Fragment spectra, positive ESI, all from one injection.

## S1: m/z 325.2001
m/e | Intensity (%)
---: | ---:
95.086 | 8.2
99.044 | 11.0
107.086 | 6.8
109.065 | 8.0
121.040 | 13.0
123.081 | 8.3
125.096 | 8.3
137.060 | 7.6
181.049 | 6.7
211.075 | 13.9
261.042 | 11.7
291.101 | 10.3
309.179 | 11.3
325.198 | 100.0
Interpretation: By mass alone: 125.096 C8H13O+, 123.081 C8H11O+, 109.065 C7H9O+, 107.086 C8H11+, 99.044 C5H7O2+, 95.086 C7H11+. No formula scored well. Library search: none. Observed at 2.8 min.

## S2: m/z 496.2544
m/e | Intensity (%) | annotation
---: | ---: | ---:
107.049 | 100.0 | C7H7O+
108.053 | 9.0 | 
121.065 | 3.1 | 
133.065 | 17.6 | C9H9O+
145.067 | 2.5 | 
147.080 | 9.9 | C10H11O+
151.039 | 2.6 | 
161.096 | 4.6 | C11H13O+
181.049 | 3.3 | 
187.112 | 22.1 | C13H15O+
188.115 | 3.7 | 
281.153 | 19.6 | 
282.157 | 4.9 | 
299.164 | 4.0 | C19H23O3+
Interpretation: Tentatively OCC1OC(OC(CCc2ccc(O)cc2)CC(O)CCc2ccc(O)cc2)C(O)C(O)C1O or a related isomer (C25H34O9, [M+NH4]+). Estimated probability 0.52. Observed at 2.8 min.
Candidates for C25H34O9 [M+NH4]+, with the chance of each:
  OCC1OC(OC(CCc2ccc(O)cc2)CC(O)CCc2ccc(O)cc2)C(O)C(O)C1O, p=52%
  OCC1OC(OC(CCc2ccc(O)cc2)C(O)CCCc2ccc(O)cc2)C(O)C(O)C1O, p=6%
  none of these, p=42%

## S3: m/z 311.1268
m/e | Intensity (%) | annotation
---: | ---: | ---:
151.039 | 12.9 | C8H7O3+
199.075 | 8.9 | C13H11O2+
209.120 | 5.9 | 
211.075 | 34.0 | C14H11O2+
212.079 | 7.2 | 
219.080 | 12.7 | C16H11O+ (loss of C3H8O3)
225.091 | 11.7 | C15H13O2+ (loss of C4H6O2)
237.091 | 100.0 | C16H13O2+ (loss of C3H6O2)
238.094 | 20.4 | 
241.086 | 8.6 | C15H13O3+ (loss of C4H6O)
249.091 | 11.4 | C17H13O2+ (loss of C2H6O2)
251.106 | 7.4 | C17H15O2+ (loss of C2H4O2)
275.106 | 15.6 | C19H15O2+ (loss of 2 H2O)
293.121 | 11.2 | 
Interpretation: Tentative composition C19H19O4+. A better scan would help confirm this. Estimated probability 0.75. Observed at 2.8 min.
Candidates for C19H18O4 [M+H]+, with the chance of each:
  O=C1CCc2ccc(O)c(c2)-c2cc(ccc2O)CCC2OC12, p=13%
  O=C1C=CCCc2ccc(O)c(c2)-c2cc(ccc2O)CC1O, p=5%
  O=C1Cc2ccc(O)c(c2)-c2cc(ccc2O)CCCC2OC12, p=3%
  none of these, p=79%

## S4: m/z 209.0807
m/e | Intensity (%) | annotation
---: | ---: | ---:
95.086 | 28.1 | C7H11+
109.101 | 85.8 | C8H13+ (loss of C3O4)
121.065 | 30.3 | C8H9O+ (loss of C3H4O3)
133.101 | 43.5 | 
135.117 | 76.4 | 
137.096 | 36.9 | C9H13O+ (loss of C2O3)
145.028 | 33.3 | C9H5O2+ (loss of C2H8O2)
149.060 | 45.5 | C9H9O2+ (loss of C2H4O2)
167.070 | 43.4 | C9H11O3+ (loss of C2H2O)
175.148 | 28.7 | 
177.054 | 100.0 | C10H9O3+ (loss of CH4O)
191.070 | 50.6 | C11H11O3+ (loss of H2O)
193.159 | 23.9 | 
209.081 | 78.6 | C11H13O4+ precursor
Interpretation: [M+H]+ of C11H12O4; best candidate, uncertain: Sinapaldehyde, COc1cc(C=CC=O)cc(OC)c1O. Estimated probability 0.53. Observed at 2.7 min.
Candidates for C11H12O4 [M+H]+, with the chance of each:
  Sinapaldehyde, COc1cc(C=CC=O)cc(OC)c1O, p=53%
  none of these, p=47%

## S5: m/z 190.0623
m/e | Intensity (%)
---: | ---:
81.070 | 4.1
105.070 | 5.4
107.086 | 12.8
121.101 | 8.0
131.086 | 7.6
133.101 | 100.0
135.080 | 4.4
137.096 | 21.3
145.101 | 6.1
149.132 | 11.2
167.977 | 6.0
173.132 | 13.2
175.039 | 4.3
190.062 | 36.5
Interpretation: By mass alone: 107.086 C8H11+. No formula scored well. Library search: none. Observed at 2.7 min.

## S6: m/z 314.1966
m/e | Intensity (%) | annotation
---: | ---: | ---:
81.070 | 25.6 | C6H9+
95.086 | 30.2 | C7H11+
97.065 | 27.0 | C6H9O+
99.044 | 100.0 | C5H7O2+
107.049 | 39.2 | C7H7O+
109.065 | 38.6 | C7H9O+
123.082 | 29.7 | 
125.060 | 35.9 | C7H9O2+
133.066 | 56.7 | 
138.091 | 89.7 | C8H12NO+
149.060 | 44.9 | C9H9O2+
151.039 | 36.9 | C8H7O3+
183.102 | 43.0 | C10H15O3+
314.198 | 45.0 | C16H28NO5+ precursor
Interpretation: Tentative composition C16H28NO5+. Estimated probability 0.81. Observed at 2.8 min.

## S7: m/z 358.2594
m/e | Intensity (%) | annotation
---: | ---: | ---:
95.086 | 47.5 | C7H11+
99.046 | 78.6 | 
107.086 | 40.7 | C8H11+
109.065 | 53.9 | C7H9O+
111.081 | 40.7 | C7H11O+
123.082 | 43.4 | 
125.098 | 44.6 | 
135.080 | 41.7 | C9H11O+
137.060 | 42.8 | C8H9O2+
137.096 | 33.7 | C9H13O+
149.096 | 33.8 | C10H13O+
153.091 | 43.5 | C9H13O2+
277.179 | 57.3 | C17H25O3+ (loss of C2H11NO2)
295.190 | 100.0 | C17H27O4+ (loss of C2H9NO)
Interpretation: Tentative composition C19H36NO5+. A better scan would help confirm this. Estimated probability 0.60. Observed at 2.8 min.

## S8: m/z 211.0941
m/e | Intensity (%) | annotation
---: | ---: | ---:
95.086 | 31.4 | C7H11+
98.985 | 84.3 | 
99.044 | 48.2 | C5H7O2+
107.086 | 34.9 | C8H11+
109.065 | 32.1 | C7H9O+
109.101 | 34.2 | C8H13+
133.101 | 31.6 | 
135.080 | 33.3 | C9H11O+ (loss of H5NaO3)
153.091 | 74.5 | C9H13O2+ (loss of H3NaO2)
166.122 | 59.0 | 
167.073 | 39.1 | 
179.070 | 31.9 | 
193.122 | 29.6 | 
211.094 | 100.0 | C9H16NaO4+ precursor
Interpretation: C9H16NaO4+; most likely C9H16O4 as [M+Na]+. No structure assigned. A better scan would help confirm this. Estimated probability 0.78. Observed at 2.8 min.
Candidates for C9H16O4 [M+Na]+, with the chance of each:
  Azelaic acid, O=C(O)CCCCCCCC(=O)O, p=9%
  4,6-dihydroxy-3,5,7-trimethyloxepan-2-one, CC1OC(=O)C(C)C(O)C(C)C1O, p=3%
  none of these, p=88%

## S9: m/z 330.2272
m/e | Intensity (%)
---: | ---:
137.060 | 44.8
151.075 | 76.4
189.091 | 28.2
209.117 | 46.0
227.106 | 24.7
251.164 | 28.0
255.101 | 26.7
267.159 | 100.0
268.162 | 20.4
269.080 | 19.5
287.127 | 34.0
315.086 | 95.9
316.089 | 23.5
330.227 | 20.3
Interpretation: C17H32NO5+; most likely C17H28O5 as [M+NH4]+. No structure assigned. Observed at 2.7 min.

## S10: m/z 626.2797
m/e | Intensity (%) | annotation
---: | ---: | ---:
97.029 | 7.8 | C5H5O2+
107.049 | 100.0 | C7H7O+
108.053 | 7.7 | 
115.039 | 12.0 | C5H7O3+
133.050 | 10.1 | C5H9O4+
133.065 | 65.7 | C9H9O+
134.070 | 6.7 | 
149.060 | 13.2 | C9H9O2+
177.091 | 15.0 | C11H13O2+
191.107 | 13.3 | C12H15O2+
279.138 | 7.2 | C19H19O2+
297.148 | 38.3 | C19H21O3+
298.152 | 9.6 | 
315.159 | 20.4 | C19H23O4+
Interpretation: Tentatively O=C(CCc1ccc(O)cc1)CC(CCc1ccc(O)cc1)OC1OCC(O)C(OC2OC(CO)C(O)C(O)C2O)C1O or a related isomer (C30H40O13, [M+NH4]+). Likely class: Diarylheptanoids. Estimated probability 0.53. Observed at 2.8 min.
Candidates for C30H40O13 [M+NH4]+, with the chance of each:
  O=C(CCc1ccc(O)cc1)CC(CCc1ccc(O)cc1)OC1OC(CO)C(O)C(O)C1OC1OCC(O)(CO)C1O, p=5%
  O=C(CCc1ccc(O)cc1)CC(CCc1ccc(O)cc1)OC1OC(COC2OC(CO)C(O)C2O)C(O)C(O)C1O, p=4%
  O=C(CCc1ccc(O)cc1)CC(CCc1ccc(O)cc1)OC1OC(COC2OCC(O)(CO)C2O)C(O)C(O)C1O, p=4%
  O=C(CCc1ccc(O)cc1)CC(CCc1ccc(O)cc1)OC1OCC(O)C(OC2OC(CO)C(O)C(O)C2O)C1O, p=3%
  none of these, p=84%

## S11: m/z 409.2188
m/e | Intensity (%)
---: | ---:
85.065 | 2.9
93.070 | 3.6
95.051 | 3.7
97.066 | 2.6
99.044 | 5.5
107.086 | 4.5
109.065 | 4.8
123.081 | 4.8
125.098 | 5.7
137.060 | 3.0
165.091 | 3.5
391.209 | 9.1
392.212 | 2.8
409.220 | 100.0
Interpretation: C20H34NaO7+; most likely C20H34O7 as [M+Na]+. No structure assigned. Observed at 2.9 min.

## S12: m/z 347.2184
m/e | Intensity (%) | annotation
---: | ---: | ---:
99.044 | 2.1 | 
170.154 | 100.0 | C10H20NO+
171.157 | 13.3 | 
214.180 | 54.5 | C12H24NO2+
215.184 | 8.8 | 
Interpretation: C16H31N2O6+; most likely C16H30N2O6 as [M+H]+. No structure assigned. A better scan would help confirm this. Estimated probability 0.76. Observed at 2.8 min.
Candidates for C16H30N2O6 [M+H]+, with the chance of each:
  CCCCCCCC(=O)N(CCO)CCN(CC(=O)O)CC(=O)O (in silico), p=12%
  none of these, p=88%

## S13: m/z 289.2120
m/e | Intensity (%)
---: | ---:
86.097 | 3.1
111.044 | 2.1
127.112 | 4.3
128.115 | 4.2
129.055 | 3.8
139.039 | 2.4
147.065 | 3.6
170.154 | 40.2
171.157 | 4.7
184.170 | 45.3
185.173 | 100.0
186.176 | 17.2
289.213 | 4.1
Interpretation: Tentative composition C14H29N2O4+. A better scan would help confirm this. Observed at 2.9 min.

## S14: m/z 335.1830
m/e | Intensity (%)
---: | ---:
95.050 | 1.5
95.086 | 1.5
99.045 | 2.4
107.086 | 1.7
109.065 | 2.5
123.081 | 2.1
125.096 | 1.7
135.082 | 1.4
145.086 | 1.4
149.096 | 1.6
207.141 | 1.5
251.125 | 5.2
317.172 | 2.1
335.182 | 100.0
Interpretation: Tentative composition C17H28NaO5+. A better scan would help confirm this. Observed at 2.8 min.

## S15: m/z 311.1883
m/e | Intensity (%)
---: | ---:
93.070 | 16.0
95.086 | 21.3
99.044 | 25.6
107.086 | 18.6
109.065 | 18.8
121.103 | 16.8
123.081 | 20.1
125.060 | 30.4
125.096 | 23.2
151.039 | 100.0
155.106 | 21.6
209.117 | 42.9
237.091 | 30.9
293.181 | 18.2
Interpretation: By mass alone: 125.096 C8H13O+, 123.081 C8H11O+, 109.065 C7H9O+, 107.086 C8H11+, 99.044 C5H7O2+, 95.086 C7H11+, 93.070 C7H9+. No formula scored well. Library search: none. Observed at 2.8 min.

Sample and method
Listed for the study as a whole: Homo sapiens, environmental samples
Acquired on: Orbitrap (Q-Exactive)
Study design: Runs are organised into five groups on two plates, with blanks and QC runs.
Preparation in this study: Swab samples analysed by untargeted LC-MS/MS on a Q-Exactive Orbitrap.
Sample metadata: material: swab
Repository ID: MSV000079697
